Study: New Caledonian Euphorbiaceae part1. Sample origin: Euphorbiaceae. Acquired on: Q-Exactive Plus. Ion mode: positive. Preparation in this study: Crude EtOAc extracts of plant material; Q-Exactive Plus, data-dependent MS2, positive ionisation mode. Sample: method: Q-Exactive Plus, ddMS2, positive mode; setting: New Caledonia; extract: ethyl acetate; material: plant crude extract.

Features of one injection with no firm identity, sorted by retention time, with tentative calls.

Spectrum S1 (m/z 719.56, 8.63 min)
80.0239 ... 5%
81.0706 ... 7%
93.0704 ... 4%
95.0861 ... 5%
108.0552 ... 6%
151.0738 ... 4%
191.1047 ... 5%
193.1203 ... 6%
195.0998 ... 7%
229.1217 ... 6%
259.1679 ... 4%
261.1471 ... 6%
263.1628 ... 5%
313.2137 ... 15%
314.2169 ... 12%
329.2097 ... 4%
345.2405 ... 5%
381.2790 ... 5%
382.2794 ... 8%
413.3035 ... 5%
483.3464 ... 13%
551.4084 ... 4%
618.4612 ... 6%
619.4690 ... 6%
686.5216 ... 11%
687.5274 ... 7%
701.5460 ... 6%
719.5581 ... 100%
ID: Fragments with one fitting formula: 95.0861 C7H11+, 93.0704 C7H9+.

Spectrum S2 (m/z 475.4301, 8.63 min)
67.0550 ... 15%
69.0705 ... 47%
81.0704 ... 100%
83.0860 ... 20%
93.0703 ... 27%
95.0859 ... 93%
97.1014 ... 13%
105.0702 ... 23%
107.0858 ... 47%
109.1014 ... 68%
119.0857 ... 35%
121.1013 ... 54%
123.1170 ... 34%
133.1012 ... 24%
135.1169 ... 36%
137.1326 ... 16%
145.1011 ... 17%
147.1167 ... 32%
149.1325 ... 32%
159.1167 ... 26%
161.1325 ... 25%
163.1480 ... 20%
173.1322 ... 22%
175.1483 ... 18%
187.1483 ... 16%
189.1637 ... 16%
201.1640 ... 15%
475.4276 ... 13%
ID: Fragments with one fitting formula: 147.1167 C11H15+, 135.1169 C10H15+, 123.1170 C9H15+, 119.0857 C9H11+, 109.1014 C8H13+, 107.0858 C8H11+, 95.0859 C7H11+, 81.0704 C6H9+.

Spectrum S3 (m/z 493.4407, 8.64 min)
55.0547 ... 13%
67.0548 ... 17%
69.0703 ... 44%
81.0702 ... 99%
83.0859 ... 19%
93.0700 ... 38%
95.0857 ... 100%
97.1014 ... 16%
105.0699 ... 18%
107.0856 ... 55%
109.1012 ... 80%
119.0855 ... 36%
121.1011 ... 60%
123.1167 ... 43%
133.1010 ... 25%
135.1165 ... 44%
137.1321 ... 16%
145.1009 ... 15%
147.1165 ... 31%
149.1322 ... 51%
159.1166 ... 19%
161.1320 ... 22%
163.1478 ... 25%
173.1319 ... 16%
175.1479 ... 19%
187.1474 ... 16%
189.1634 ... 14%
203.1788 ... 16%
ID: Fragments with one fitting formula: 149.1322 C11H17+, 135.1165 C10H15+, 123.1167 C9H15+, 109.1012 C8H13+, 107.0856 C8H11+, 95.0857 C7H11+, 81.0702 C6H9+, 69.0703 C5H9+.

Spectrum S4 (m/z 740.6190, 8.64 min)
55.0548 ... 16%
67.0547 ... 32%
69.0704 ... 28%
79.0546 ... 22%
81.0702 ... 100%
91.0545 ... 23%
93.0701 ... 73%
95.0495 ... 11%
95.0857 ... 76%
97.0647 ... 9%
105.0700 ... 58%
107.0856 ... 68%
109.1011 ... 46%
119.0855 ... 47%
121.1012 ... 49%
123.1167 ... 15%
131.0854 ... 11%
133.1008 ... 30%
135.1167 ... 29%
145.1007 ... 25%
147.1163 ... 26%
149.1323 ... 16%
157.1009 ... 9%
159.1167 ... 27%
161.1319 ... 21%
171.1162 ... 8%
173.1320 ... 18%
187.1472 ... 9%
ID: Fragments with one fitting formula: 119.0855 C9H11+, 109.1011 C8H13+, 107.0856 C8H11+, 105.0700 C8H9+, 95.0857 C7H11+, 93.0701 C7H9+, 81.0702 C6H9+, 67.0547 C5H7+.

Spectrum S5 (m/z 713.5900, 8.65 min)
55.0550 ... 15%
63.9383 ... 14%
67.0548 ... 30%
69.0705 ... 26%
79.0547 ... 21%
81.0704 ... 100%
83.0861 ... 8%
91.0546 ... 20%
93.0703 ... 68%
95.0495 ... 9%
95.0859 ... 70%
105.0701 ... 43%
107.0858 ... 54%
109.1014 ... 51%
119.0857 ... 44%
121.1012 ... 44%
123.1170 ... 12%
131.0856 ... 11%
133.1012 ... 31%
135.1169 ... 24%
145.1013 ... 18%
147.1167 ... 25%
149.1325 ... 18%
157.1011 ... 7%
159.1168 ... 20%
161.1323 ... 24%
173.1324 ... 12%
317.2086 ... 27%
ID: Fragments with one fitting formula: 133.1012 C10H13+, 119.0857 C9H11+, 109.1014 C8H13+, 107.0858 C8H11+, 105.0701 C8H9+, 95.0859 C7H11+, 93.0703 C7H9+, 81.0704 C6H9+.

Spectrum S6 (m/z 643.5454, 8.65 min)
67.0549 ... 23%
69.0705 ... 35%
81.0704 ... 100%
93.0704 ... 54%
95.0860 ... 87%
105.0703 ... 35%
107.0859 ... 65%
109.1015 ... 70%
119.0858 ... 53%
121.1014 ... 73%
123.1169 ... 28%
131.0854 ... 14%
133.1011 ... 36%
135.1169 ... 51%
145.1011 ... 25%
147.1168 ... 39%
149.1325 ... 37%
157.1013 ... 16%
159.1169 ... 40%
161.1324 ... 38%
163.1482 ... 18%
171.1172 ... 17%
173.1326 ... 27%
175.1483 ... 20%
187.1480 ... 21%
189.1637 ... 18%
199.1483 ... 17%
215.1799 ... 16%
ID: Fragments with one fitting formula: 159.1169 C12H15+, 135.1169 C10H15+, 119.0858 C9H11+, 109.1015 C8H13+, 107.0859 C8H11+, 95.0860 C7H11+, 93.0704 C7H9+, 81.0704 C6H9+.

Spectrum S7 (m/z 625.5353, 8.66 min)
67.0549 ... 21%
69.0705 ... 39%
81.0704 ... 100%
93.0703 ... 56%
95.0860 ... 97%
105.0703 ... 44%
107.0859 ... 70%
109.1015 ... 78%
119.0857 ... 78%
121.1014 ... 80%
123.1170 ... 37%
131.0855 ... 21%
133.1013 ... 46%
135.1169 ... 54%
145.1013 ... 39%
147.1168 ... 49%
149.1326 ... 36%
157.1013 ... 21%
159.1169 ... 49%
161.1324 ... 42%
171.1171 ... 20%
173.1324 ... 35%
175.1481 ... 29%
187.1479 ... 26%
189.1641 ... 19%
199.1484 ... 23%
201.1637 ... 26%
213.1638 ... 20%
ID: Fragments with one fitting formula: 159.1169 C12H15+, 135.1169 C10H15+, 119.0857 C9H11+, 109.1015 C8H13+, 107.0859 C8H11+, 95.0860 C7H11+, 93.0703 C7H9+, 81.0704 C6H9+.

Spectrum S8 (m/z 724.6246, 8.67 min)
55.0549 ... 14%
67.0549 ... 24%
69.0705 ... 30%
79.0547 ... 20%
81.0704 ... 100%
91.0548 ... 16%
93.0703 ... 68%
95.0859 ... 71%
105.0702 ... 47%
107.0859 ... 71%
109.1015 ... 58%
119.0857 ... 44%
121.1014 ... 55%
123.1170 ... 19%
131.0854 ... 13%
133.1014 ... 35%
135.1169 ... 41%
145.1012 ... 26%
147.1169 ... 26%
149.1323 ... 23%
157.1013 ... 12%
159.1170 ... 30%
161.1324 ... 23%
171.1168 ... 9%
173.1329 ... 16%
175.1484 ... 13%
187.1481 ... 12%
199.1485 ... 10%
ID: Fragments with one fitting formula: 135.1169 C10H15+, 119.0857 C9H11+, 109.1015 C8H13+, 107.0859 C8H11+, 105.0702 C8H9+, 95.0859 C7H11+, 93.0703 C7H9+, 81.0704 C6H9+.

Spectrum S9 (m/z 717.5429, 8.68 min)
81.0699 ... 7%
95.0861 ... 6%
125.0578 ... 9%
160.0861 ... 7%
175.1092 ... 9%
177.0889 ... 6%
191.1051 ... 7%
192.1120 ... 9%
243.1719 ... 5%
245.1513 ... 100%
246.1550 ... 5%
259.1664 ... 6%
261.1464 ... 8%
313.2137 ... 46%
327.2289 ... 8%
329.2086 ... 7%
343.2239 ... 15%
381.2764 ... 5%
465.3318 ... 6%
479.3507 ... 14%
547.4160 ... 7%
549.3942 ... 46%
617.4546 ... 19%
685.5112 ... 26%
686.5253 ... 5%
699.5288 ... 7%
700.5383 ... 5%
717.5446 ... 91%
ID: Fragments with one fitting formula: 81.0699 C6H9+.

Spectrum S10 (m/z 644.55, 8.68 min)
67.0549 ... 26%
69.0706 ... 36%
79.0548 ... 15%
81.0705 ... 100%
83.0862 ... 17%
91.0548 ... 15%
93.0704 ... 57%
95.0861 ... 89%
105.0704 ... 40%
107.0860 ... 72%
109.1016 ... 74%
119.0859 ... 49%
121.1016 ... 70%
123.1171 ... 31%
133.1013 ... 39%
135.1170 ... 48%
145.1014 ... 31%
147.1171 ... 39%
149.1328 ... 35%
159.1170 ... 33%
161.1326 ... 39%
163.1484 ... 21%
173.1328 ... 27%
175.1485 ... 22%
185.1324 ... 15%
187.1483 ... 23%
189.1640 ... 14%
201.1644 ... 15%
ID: Fragments with one fitting formula: 135.1170 C10H15+, 133.1013 C10H13+, 119.0859 C9H11+, 109.1016 C8H13+, 107.0860 C8H11+, 105.0704 C8H9+, 95.0861 C7H11+, 93.0704 C7H9+.

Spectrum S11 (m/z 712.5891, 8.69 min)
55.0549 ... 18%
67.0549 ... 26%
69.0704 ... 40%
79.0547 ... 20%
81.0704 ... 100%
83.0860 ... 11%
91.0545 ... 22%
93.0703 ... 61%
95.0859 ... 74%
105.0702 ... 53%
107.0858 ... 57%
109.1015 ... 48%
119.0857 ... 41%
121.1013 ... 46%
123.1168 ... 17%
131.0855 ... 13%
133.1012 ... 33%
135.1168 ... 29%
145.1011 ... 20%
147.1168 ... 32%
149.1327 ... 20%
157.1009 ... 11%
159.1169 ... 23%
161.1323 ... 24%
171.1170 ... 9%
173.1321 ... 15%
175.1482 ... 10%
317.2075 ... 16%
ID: Fragments with one fitting formula: 133.1012 C10H13+, 119.0857 C9H11+, 109.1015 C8H13+, 107.0858 C8H11+, 105.0702 C8H9+, 95.0859 C7H11+, 93.0703 C7H9+, 81.0704 C6H9+.

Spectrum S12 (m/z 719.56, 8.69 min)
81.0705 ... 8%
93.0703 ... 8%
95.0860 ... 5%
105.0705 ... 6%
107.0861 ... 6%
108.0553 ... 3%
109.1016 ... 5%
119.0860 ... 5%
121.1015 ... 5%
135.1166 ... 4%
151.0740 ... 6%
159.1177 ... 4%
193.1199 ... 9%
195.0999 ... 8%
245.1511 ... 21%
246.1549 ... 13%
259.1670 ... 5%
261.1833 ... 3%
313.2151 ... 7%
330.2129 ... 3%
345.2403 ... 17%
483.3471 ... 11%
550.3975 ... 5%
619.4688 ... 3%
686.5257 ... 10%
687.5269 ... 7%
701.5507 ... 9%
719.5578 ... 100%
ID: Fragments with one fitting formula: 135.1166 C10H15+, 119.0860 C9H11+, 109.1016 C8H13+, 107.0861 C8H11+, 105.0705 C8H9+, 95.0860 C7H11+, 93.0703 C7H9+.

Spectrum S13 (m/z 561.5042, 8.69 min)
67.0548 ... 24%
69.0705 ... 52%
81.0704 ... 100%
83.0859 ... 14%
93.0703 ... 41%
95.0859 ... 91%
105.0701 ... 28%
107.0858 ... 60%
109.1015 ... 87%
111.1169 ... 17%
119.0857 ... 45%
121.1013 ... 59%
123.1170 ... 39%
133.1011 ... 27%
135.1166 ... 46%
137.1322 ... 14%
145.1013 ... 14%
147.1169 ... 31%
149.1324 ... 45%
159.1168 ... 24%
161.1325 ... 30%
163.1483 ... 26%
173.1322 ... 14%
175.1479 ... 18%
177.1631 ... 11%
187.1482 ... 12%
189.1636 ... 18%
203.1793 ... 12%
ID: Fragments with one fitting formula: 149.1324 C11H17+, 135.1166 C10H15+, 119.0857 C9H11+, 109.1015 C8H13+, 107.0858 C8H11+, 95.0859 C7H11+, 93.0703 C7H9+, 81.0704 C6H9+.

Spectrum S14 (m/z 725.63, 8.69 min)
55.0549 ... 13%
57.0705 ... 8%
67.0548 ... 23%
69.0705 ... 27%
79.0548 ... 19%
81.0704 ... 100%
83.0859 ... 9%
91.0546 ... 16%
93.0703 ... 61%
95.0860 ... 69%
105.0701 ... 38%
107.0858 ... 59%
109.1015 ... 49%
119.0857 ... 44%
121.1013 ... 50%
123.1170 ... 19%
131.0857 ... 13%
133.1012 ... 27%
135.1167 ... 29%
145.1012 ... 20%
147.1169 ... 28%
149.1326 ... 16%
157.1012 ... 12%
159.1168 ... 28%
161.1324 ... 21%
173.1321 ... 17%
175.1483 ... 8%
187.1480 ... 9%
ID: Fragments with one fitting formula: 135.1167 C10H15+, 119.0857 C9H11+, 109.1015 C8H13+, 107.0858 C8H11+, 105.0701 C8H9+, 95.0860 C7H11+, 93.0703 C7H9+, 81.0704 C6H9+.

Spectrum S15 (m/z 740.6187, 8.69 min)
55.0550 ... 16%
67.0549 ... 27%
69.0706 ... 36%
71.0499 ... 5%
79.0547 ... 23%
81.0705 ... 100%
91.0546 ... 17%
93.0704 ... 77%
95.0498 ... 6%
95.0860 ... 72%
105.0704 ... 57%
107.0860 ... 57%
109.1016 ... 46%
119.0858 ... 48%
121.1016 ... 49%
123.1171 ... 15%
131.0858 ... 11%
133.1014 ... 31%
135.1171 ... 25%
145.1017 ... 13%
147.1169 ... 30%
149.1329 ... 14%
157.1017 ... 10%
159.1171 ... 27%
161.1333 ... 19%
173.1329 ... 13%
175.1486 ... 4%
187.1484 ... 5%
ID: Fragments with one fitting formula: 147.1169 C11H15+, 133.1014 C10H13+, 119.0858 C9H11+, 109.1016 C8H13+, 107.0860 C8H11+, 105.0704 C8H9+, 95.0860 C7H11+, 93.0704 C7H9+.

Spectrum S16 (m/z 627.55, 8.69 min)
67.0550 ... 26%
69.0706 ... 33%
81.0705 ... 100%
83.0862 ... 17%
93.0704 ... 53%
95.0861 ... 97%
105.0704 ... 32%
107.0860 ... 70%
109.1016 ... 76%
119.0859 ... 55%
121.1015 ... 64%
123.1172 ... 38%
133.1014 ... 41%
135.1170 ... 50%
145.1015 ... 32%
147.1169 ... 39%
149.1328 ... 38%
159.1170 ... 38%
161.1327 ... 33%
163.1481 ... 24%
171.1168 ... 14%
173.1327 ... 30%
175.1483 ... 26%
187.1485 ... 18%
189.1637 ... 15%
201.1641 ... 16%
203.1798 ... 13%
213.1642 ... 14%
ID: Fragments with one fitting formula: 147.1169 C11H15+, 135.1170 C10H15+, 133.1014 C10H13+, 119.0859 C9H11+, 109.1016 C8H13+, 107.0860 C8H11+, 95.0861 C7H11+, 93.0704 C7H9+.

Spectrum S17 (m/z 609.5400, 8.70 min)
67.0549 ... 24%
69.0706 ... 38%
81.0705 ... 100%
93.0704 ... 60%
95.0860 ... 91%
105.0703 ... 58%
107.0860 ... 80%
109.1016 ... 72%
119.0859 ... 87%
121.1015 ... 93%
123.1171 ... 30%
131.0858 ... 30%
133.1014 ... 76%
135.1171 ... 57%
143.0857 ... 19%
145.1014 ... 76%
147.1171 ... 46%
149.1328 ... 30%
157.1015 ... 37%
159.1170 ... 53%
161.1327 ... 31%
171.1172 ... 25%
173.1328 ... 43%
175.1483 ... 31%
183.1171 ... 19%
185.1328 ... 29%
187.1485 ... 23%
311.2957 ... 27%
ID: Fragments with one fitting formula: 145.1014 C11H13+, 133.1014 C10H13+, 119.0859 C9H11+, 109.1016 C8H13+, 107.0860 C8H11+, 105.0703 C8H9+, 95.0860 C7H11+, 93.0704 C7H9+.

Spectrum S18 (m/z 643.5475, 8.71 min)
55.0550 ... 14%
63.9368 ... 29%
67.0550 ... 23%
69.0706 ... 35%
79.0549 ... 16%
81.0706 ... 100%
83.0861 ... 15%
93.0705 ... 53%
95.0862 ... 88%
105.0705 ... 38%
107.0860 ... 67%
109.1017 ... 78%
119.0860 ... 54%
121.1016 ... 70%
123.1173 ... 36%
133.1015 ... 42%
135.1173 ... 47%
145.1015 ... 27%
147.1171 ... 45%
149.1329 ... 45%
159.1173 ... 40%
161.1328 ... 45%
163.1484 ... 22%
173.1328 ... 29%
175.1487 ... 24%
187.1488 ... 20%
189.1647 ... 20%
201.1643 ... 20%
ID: Fragments with one fitting formula: 161.1328 C12H17+, 149.1329 C11H17+, 147.1171 C11H15+, 135.1173 C10H15+, 133.1015 C10H13+, 119.0860 C9H11+, 109.1017 C8H13+, 107.0860 C8H11+.

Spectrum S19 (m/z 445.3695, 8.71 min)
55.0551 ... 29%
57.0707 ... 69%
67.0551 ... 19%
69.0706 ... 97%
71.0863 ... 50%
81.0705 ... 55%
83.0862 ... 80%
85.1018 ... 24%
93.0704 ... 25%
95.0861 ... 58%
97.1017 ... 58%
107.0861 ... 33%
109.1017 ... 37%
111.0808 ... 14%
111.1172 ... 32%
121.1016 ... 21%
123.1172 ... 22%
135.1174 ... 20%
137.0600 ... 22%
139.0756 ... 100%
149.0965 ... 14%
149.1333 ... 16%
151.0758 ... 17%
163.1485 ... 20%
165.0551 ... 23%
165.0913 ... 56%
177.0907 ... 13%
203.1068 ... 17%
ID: Fragments with one fitting formula: 165.0913 C10H13O2+, 139.0756 C8H11O2+, 111.1172 C8H15+, 109.1017 C8H13+, 107.0861 C8H11+, 97.1017 C7H13+, 95.0861 C7H11+, 93.0704 C7H9+.
